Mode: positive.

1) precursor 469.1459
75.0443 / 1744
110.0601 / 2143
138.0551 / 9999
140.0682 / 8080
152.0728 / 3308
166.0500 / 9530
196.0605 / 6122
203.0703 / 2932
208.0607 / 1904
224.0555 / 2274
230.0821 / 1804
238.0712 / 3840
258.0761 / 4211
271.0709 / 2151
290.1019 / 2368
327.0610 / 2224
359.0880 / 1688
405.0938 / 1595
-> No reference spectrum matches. No formula scored well. By mass alone: 75.0443 C3H7O2+. Elutes at 0.9 min.

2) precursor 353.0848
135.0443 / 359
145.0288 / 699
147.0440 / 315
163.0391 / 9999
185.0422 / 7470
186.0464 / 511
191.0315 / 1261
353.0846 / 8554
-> [M+Na]+ of C14H18O9; probably Vanillic acid 4-beta-d-glucoside, COc1cc(C(=O)O)ccc1OC1OC(CO)C(O)C(O)C1O or a near isomer. Elutes at 1.0 min.
Peak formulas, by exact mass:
  145.0288 C9H5O2+
  163.0391 C9H7O3+
  185.0422 C6H10NaO5+
  191.0315 C8H8NaO4+
  353.0846 C14H18NaO9+ precursor
Chance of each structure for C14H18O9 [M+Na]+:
  Vanillic acid 4-beta-d-glucoside, COc1cc(C(=O)O)ccc1OC1OC(CO)C(O)C(O)C1O 0.10
  other 0.90

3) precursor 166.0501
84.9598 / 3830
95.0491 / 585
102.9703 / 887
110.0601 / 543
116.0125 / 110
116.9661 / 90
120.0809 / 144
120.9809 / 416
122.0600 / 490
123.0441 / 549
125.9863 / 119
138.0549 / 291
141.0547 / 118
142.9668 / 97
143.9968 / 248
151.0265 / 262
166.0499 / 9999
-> Ion formula C8H8NO3+; adduct and structure open. May be an in-source fragment. Elutes at 1.0 min.

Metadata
Source: Zea mays with Bacillus subtilis
MS platform: Q-Exactive
Study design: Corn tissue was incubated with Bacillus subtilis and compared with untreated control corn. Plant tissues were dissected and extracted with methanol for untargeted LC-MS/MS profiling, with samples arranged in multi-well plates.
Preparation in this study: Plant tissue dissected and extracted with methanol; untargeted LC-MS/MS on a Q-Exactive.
Extract: methanol
Material: corn plant tissue
Treatment: Bacillus subtilis inoculation
Study: Corn-Bacillus Interaction V
Accession: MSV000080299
